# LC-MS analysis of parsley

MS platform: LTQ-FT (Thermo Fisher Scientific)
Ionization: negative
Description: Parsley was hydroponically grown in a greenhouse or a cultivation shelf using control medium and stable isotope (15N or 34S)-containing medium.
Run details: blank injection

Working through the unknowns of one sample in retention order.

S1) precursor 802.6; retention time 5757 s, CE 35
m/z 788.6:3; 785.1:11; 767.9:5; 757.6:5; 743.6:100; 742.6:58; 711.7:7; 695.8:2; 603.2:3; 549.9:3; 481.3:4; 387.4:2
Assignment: Best ion formula, uncertain: C43H81NO10P-. The call may need more than this one scan.

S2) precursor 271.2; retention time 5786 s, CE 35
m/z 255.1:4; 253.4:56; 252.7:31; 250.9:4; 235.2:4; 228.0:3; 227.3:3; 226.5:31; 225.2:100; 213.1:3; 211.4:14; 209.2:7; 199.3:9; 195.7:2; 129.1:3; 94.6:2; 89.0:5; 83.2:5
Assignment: Best ion formula, uncertain: C16H31O3-. This scan alone may not settle the call.

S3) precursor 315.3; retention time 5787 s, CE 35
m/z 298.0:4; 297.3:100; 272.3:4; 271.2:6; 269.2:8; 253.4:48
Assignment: Ion formula C18H35O4-; adduct and structure open. This scan alone may not settle the call.

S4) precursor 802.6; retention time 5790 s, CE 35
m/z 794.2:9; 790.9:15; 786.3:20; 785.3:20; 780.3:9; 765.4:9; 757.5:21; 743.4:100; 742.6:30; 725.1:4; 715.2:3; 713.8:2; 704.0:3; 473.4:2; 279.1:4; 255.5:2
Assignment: Best ion formula, uncertain: C43H81NO10P-. The call may need more than this one scan.

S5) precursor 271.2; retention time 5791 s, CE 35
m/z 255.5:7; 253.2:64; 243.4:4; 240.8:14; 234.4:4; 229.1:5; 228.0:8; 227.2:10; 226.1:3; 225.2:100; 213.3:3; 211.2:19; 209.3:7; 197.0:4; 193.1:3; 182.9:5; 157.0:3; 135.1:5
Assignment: Best ion formula, uncertain: C16H31O3-. This scan alone may not settle the call.

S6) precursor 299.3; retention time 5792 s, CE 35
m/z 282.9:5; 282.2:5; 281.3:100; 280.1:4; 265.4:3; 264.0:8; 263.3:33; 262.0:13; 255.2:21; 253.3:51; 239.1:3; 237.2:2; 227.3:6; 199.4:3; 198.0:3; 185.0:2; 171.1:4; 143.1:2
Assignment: Best ion formula, uncertain: C18H35O3-. This scan alone may not settle the call.

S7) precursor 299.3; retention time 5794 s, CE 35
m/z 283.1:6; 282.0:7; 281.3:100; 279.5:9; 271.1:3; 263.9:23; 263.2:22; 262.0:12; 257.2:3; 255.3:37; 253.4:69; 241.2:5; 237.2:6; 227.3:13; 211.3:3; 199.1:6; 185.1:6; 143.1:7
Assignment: Best ion formula, uncertain: C18H35O3-. This scan alone may not settle the call.

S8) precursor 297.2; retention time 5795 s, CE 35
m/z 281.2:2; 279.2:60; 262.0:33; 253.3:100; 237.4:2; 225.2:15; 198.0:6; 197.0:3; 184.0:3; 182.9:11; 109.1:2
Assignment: Best ion formula, uncertain: C18H33O3-. This scan alone may not settle the call.
